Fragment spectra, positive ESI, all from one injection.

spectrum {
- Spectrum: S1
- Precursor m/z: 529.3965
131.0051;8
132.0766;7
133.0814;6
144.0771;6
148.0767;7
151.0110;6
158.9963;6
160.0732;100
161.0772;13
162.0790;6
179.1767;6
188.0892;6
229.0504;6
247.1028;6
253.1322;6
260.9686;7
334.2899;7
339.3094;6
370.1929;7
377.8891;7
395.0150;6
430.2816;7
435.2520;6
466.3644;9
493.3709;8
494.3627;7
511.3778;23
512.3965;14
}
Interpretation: Ion formula probably C32H53N2O4+. RT 677 s.
Annotated peaks: 148.0767 C9H10NO+; 188.0892 C8H14NO4+; 229.0504 C13H9O4+; 253.1322 C16H17N2O+; 466.3644 C31H48NO2+ (CH5NO2 lost); 494.3627 C32H48NO3+ (H2O + NH3 lost)

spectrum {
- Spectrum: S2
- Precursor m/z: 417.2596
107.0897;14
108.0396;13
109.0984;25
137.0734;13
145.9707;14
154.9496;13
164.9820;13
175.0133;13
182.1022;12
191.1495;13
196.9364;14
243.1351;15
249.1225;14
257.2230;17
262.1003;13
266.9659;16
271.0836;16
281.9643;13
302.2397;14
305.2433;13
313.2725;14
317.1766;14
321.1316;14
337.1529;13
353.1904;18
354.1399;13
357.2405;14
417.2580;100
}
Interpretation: Ion formula probably C23H38NaO5+. A better scan would help confirm this. Some main peaks are unassigned, so the spectrum may be mixed. RT 603 s.

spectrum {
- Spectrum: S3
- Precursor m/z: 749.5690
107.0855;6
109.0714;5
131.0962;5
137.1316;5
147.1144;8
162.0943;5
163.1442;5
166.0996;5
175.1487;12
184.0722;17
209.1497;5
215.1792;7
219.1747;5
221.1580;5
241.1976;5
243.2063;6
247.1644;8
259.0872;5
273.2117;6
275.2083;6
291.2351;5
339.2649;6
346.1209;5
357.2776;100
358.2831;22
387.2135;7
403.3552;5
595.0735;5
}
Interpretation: Ion formula probably C48H77O6+. A better scan would help confirm this. RT 764 s.
Annotated peaks: 107.0855 C8H11+; 137.1316 C10H17+; 175.1487 C13H19+; 215.1792 C16H23+; 219.1747 C15H23O+; 339.2649 C24H35O+; 357.2776 C24H37O2+; 403.3552 C27H47O2+

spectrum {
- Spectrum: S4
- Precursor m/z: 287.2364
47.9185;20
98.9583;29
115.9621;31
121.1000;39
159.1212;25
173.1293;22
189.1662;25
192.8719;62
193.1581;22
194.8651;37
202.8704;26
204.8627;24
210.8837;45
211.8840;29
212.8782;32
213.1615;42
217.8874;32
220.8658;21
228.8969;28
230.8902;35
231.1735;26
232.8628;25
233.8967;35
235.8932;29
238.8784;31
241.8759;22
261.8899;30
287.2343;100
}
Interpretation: Ion formula probably C20H31O+. A better scan would help confirm this. Some main peaks are unassigned, so the spectrum may be mixed. RT 780 s.

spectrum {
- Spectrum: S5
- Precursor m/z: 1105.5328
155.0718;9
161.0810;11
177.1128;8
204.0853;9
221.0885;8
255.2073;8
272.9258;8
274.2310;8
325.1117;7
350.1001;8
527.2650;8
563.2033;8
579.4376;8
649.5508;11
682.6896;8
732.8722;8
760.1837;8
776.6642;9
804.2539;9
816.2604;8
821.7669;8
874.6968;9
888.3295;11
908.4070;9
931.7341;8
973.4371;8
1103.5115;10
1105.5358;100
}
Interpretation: Ion formula probably C53H85O24+. A better scan would help confirm this. RT 322 s.

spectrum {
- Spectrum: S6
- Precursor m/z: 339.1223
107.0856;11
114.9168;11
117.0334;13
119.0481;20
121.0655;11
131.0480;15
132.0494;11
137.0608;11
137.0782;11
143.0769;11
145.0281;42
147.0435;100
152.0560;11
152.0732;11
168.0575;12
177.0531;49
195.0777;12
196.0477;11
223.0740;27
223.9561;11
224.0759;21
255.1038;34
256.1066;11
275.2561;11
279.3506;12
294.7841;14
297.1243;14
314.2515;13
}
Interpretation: Likely Demethoxycurcumin, COc1cc(C=CC(=O)CC(=O)C=Cc2ccc(O)cc2)ccc1O or a close isomer (C20H18O5, [M+H]+). RT 479 s.
Annotated peaks: 107.0856 C8H11+; 117.0334 C8H5O+; 119.0481 C8H7O+; 121.0655 C8H9O+; 131.0480 C9H7O+; 137.0608 C8H9O2+; 145.0281 C9H5O2+; 147.0435 C9H7O2+; 177.0531 C10H9O3+; 195.0777 C14H11O+; 223.0740 C15H11O2+; 255.1038 C16H15O3+ (C4H4O2 lost)
Chance of each structure for C20H18O5 [M+H]+: 0.29 Demethoxycurcumin, COc1cc(C=CC(=O)CC(=O)C=Cc2ccc(O)cc2)ccc1O; 0.14 COc1cc(C=CC(=O)CC(=O)C=Cc2cccc(O)c2)ccc1O; 0.10 COc1cccc(C=CC(=O)CC(=O)C=Cc2ccc(O)cc2)c1O; 0.08 COc1ccc(C=CC(=O)CC(=O)C=Cc2ccc(O)cc2)cc1O; 0.39 not listed

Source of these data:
Organism: Homo sapiens
MS platform: maXis
Study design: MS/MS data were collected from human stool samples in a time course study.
Method: maXis instrument, MS/MS
Material: stool
Title: Human Stool Study from Human Stool
Keywords: Human, Time Course, Stool
